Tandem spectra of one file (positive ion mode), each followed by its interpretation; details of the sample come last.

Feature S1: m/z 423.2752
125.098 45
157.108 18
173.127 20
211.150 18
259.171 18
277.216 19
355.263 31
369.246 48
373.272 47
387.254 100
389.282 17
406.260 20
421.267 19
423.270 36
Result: Ion formula C24H39O6+; adduct and structure open. RT 302 s.

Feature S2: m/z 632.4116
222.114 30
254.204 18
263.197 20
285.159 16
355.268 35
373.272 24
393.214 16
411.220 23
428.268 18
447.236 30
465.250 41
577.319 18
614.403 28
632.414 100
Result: Tentative composition C36H58NO8+. This scan alone may not settle the call. (p = 0.68). RT 306 s.
Fragment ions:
- 222.114 C12H16NO3+
- 355.268 C24H35O2+
- 373.272 C24H37O3+
- 428.268 C22H38NO7+
- 447.236 C25H35O7+
- 465.250 C25H37O8+
- 614.403 C36H56NO7+ (loss of H2O)
- 632.414 C36H58NO8+ precursor

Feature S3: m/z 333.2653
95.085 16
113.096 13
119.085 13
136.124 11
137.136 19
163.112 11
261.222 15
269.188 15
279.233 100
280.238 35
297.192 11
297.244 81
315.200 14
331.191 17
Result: Ion C18H37O5+, likely [M+H]+ of C18H36O5; structure open. (p = 0.71). RT 308 s.
Fragment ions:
- 95.085 C7H11+
- 113.096 C7H13O+
- 119.085 C9H11+
- 163.112 C11H15O+
- 261.222 C18H29O+ (loss of H8O4)
- 279.233 C18H31O2+ (loss of 3 H2O)
- 297.244 C18H33O3+ (loss of 2 H2O)

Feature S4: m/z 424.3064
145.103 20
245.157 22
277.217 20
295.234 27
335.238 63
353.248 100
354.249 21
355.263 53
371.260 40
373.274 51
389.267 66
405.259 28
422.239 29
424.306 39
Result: Ion C24H42NO5+, likely [M+NH4]+ of C24H38O5; structure open. RT 310 s.

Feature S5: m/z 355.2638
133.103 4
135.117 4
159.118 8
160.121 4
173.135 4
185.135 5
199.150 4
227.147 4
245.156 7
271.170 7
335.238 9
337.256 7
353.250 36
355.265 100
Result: Ion formula C24H35O2+; adduct and structure open. RT 312 s.

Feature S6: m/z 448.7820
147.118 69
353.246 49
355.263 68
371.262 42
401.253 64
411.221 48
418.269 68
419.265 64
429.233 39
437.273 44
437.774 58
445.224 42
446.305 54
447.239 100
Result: Fragments with one fitting formula: 147.118 C11H15+. Formula: undetermined. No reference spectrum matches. RT 313 s.

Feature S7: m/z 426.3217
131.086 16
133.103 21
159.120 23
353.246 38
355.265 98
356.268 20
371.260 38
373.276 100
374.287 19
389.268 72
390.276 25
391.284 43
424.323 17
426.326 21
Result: Ion C24H44NO5+, likely [M+NH4]+ of C24H40O5; structure open. (p = 0.93). RT 319 s.
Structure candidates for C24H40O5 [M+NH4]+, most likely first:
- Muricholic acid, CC(CCC(=O)O)C1CCC2C3C(O)C(O)C4CC(O)CCC4(C)C3CCC12C, p=0.13
- 3alpha,11beta,12beta-Trihydroxy-5beta-cholan-24-oic Acid, CC(CCC(=O)O)C1CCC2C3CCC4CC(O)CCC4(C)C3C(O)C(O)C12C, p=0.05
- 3a,4b,12a-Trihydroxy-5b-cholanoic acid, CC(CCC(=O)O)C1CCC2C3CCC4C(O)C(O)CCC4(C)C3CC(O)C12C, p=0.04
- avicholic acid, CC(CCC(=O)O)C1C(O)CC2C3C(O)CC4CC(O)CCC4(C)C3CCC21C, p=0.04
- 1beta,3alpha,7alpha-Trihydroxy-5beta-cholan-24-oic Acid, CC(CCC(=O)O)C1CCC2C3C(O)CC4CC(O)CC(O)C4(C)C3CCC12C, p=0.04
- not listed, p=0.70
Fragment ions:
- 131.086 C10H11+
- 133.103 C10H13+
- 355.265 C24H35O2+ (loss of H9NO3)
- 373.276 C24H37O3+ (loss of 2 H2O + NH3)
- 391.284 C24H39O4+ (loss of H2O + NH3)
- 426.326 C24H44NO5+ precursor

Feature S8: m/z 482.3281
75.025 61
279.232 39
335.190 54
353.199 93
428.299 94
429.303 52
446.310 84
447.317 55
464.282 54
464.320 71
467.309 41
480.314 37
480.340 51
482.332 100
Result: [M+H]+ of C27H47NO4S; a weak lead is CSCCNC(=O)CCC(C)C1CCC2C3C(O)CC4CC(O)CCC4(C)C3CC(O)C12C or something close to it. Likely class: Steroids and steroid derivatives. This scan alone may not settle the call. (p = 0.51). RT 322 s.
Structure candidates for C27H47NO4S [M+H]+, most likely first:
- CSCCNC(=O)CCC(C)C1CCC2C3C(O)CC4CC(O)CCC4(C)C3CC(O)C12C, p=0.33
- CSCCNC(=O)CCC(C)C1CCC2C3C(O)C(O)C4CC(O)CCC4(C)C3CCC12C, p=0.10
- not listed, p=0.57
Fragment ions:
- 279.232 C18H31O2+
- 428.299 C27H42NOS+ (loss of 3 H2O)
- 429.303 C24H45O4S+ (loss of C3H3N)
- 446.310 C27H44NO2S+ (loss of 2 H2O)
- 464.320 C27H46NO3S+ (loss of H2O)
- 482.332 C27H48NO4S+ precursor

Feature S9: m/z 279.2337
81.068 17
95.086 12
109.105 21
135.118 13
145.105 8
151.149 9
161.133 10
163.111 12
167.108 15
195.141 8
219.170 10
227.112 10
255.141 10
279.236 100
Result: Fragments with one fitting formula: 161.133 C12H17+, 151.149 C11H19+, 135.118 C10H15+, 95.086 C7H11+. Formula: undetermined. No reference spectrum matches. RT 326 s.

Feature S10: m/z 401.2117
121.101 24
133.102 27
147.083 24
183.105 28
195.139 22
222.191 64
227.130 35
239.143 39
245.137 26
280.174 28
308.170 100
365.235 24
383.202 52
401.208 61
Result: Precursor loses H2O to 383.202, HCl to 365.235. Fragments with one fitting formula: 133.102 C10H13+. Formula: undetermined. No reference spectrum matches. RT 327 s.

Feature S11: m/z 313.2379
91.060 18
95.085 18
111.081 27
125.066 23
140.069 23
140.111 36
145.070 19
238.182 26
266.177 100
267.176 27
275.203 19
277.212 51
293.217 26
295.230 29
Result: Tentative composition C18H33O4+. Some main peaks are unassigned, so the spectrum may be mixed. RT 327 s.

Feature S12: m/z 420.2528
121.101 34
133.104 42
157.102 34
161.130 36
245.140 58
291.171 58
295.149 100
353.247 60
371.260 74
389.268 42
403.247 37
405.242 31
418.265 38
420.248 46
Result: Fragments with one fitting formula: 157.102 C12H13+, 121.101 C9H13+. Formula: undetermined. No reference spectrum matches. RT 327 s.

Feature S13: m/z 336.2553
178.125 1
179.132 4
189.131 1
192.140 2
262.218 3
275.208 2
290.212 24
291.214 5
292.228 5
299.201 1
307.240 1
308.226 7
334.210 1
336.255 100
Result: Ion C20H34NO3+, likely [M+H]+ of C20H33NO3; structure open. (p = 0.80). RT 329 s.
Fragment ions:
- 178.125 C11H16NO+
- 192.140 C12H18NO+
- 262.218 C17H28NO+ (loss of C3H6O2)
- 290.212 C18H28NO2+ (loss of C2H6O)
- 292.228 C18H30NO2+ (loss of C2H4O)
- 336.255 C20H34NO3+ precursor

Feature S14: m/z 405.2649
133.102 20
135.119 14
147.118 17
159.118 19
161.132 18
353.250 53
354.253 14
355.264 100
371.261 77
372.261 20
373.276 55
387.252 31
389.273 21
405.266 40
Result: Ion formula C24H37O5+; adduct and structure open. RT 329 s.

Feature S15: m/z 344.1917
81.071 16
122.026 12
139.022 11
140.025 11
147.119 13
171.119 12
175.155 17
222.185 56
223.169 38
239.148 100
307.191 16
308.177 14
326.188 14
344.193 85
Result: Ion formula C17H30NO4S+; adduct and structure open. This scan alone may not settle the call. (p = 0.92). RT 329 s.
Fragment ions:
- 81.071 C6H9+
- 139.022 C7H7OS+
- 171.119 C13H15+
- 222.185 C14H24NO+
- 223.169 C14H23O2+
- 239.148 C14H23OS+
- 344.193 C17H30NO4S+ precursor

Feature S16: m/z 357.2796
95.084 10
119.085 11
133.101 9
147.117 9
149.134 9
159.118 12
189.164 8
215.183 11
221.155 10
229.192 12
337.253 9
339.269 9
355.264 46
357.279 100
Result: Ion formula C24H37O2+; adduct and structure open. (p = 0.99). RT 331 s.
Fragment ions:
- 119.085 C9H11+
- 133.101 C10H13+
- 147.117 C11H15+
- 149.134 C11H17+
- 159.118 C12H15+
- 189.164 C14H21+
- 221.155 C14H21O2+
- 339.269 C24H35O+ (loss of H2O)
- 357.279 C24H37O2+ precursor

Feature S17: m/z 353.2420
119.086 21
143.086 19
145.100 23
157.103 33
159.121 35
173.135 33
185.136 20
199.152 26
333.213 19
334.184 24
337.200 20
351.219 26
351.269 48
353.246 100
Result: Fragments with one fitting formula: 143.086 C11H11+. Formula: undetermined. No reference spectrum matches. RT 331 s.

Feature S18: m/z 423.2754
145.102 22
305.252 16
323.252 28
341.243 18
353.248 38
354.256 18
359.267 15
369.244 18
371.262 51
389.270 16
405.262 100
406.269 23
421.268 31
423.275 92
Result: Tentative composition C24H39O6+. RT 332 s.

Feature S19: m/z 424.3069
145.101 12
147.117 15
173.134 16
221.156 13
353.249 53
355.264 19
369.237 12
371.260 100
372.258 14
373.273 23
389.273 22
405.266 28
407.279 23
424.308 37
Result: Likely 3-alpha-7-beta-12-keto, CC(CCC(=O)O)C1CCC2C3C(O)CC4CC(O)CCC4(C)C3CC(=O)C12C or a close isomer (C24H38O5, [M+NH4]+). Likely class: Steroids and steroid derivatives. (p = 0.81). RT 335 s.
Structure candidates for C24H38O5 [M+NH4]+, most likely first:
- 3-alpha-7-beta-12-keto, CC(CCC(=O)O)C1CCC2C3C(O)CC4CC(O)CCC4(C)C3CC(=O)C12C, p=0.29
- 6alpha,7alpha-Dihydroxy-3-oxo-5beta-cholan-24-oic Acid, CC(CCC(=O)O)C1CCC2C3C(O)C(O)C4CC(=O)CCC4(C)C3CCC12C, p=0.09
- 3alpha,9alpha-Dihydroxy-11-oxo-5beta-cholan-24-oic Acid, CC(CCC(=O)O)C1CCC2C3CCC4CC(O)CCC4(C)C3(O)C(=O)CC12C, p=0.05
- 3alpha,12beta-Dihydroxy-11-oxo-5beta-cholan-24-oic Acid, CC(CCC(=O)O)C1CCC2C3CCC4CC(O)CCC4(C)C3C(=O)C(O)C12C, p=0.03
- 2beta,3beta-Dihydroxy-6-oxo-5alpha-cholan-24-oic Acid, CC(CCC(=O)O)C1CCC2C3CC(=O)C4CC(O)C(O)CC4(C)C3CCC12C, p=0.03
- not listed, p=0.51
Fragment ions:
- 145.101 C11H13+
- 147.117 C11H15+
- 173.134 C13H17+
- 221.156 C14H21O2+
- 353.249 C24H33O2+ (loss of H9NO3)
- 371.260 C24H35O3+ (loss of 2 H2O + NH3)
- 372.258 C23H34NO3+ (loss of CH8O2)
- 389.273 C24H37O4+ (loss of H2O + NH3)
- 407.279 C24H39O5+ (loss of NH3)
- 424.308 C24H42NO5+ precursor

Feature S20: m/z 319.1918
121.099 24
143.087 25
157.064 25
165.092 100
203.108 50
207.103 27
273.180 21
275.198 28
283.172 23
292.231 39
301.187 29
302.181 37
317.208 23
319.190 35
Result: Ion formula C19H27O4+; adduct and structure open. Some main peaks are unassigned, so the spectrum may be mixed. RT 337 s.

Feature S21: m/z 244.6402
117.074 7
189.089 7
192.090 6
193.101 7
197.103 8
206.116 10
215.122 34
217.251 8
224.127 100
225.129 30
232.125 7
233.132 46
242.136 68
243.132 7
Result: Formula: undetermined. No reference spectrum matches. RT 343 s.

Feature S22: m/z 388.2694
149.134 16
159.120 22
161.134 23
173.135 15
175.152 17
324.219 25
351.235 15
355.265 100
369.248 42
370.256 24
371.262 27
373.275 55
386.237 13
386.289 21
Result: Fragments with one fitting formula: 161.134 C12H17+, 149.134 C11H17+. Formula: undetermined. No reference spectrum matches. RT 347 s.

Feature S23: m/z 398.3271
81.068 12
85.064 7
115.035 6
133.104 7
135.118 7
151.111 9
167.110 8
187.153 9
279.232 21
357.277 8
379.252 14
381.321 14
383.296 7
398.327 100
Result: Tentative composition C23H44NO4+. RT 349 s.

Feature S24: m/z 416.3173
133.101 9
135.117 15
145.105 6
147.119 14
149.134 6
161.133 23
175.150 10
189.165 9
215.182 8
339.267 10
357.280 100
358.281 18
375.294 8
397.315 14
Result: Ion formula C26H42NO3+; adduct and structure open. Likely class: Steroids and steroid derivatives. This scan alone may not settle the call. (p = 0.94). RT 352 s.
Fragment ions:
- 133.101 C10H13+
- 135.117 C10H15+
- 149.134 C11H17+
- 161.133 C12H17+
- 175.150 C13H19+
- 189.165 C14H21+
- 215.182 C16H23+
- 339.267 C24H35O+ (loss of C2H7NO2)
- 357.280 C24H37O2+ (loss of C2H5NO)
- 375.294 C24H39O3+ (loss of C2H3N)

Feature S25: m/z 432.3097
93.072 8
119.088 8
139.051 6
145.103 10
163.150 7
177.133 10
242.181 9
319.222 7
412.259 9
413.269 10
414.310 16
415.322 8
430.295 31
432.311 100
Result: Ion formula C26H42NO4+; adduct and structure open. This scan alone may not settle the call. RT 355 s.

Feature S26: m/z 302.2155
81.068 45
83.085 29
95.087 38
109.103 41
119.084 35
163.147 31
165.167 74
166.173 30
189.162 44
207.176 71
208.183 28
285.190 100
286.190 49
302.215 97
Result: Ion formula C16H32NO2S+; adduct and structure open. RT 359 s.

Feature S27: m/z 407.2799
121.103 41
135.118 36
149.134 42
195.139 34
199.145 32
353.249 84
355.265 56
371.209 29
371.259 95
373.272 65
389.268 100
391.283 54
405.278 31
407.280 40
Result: Ion formula C24H39O5+; adduct and structure open. RT 360 s.

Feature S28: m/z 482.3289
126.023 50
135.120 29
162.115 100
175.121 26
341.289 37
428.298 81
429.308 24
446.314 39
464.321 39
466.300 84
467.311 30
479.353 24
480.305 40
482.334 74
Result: Tentative composition C27H48NO4S+. Likely class: Steroids and steroid derivatives. This scan alone may not settle the call. (p = 0.85). RT 362 s.
Fragment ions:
- 126.023 C2H8NO3S+
- 341.289 C21H41OS+
- 446.314 C27H44NO2S+ (loss of 2 H2O)
- 464.321 C27H46NO3S+ (loss of H2O)
- 466.300 C26H44NO4S+ (loss of CH4)
- 482.334 C27H48NO4S+ precursor

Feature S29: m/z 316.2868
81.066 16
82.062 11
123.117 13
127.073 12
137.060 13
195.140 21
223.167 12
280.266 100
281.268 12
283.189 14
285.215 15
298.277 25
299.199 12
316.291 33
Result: Tentative composition C18H38NO3+. RT 364 s.

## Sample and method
Sample origin: Mus musculus
MS platform: maXis
Preparation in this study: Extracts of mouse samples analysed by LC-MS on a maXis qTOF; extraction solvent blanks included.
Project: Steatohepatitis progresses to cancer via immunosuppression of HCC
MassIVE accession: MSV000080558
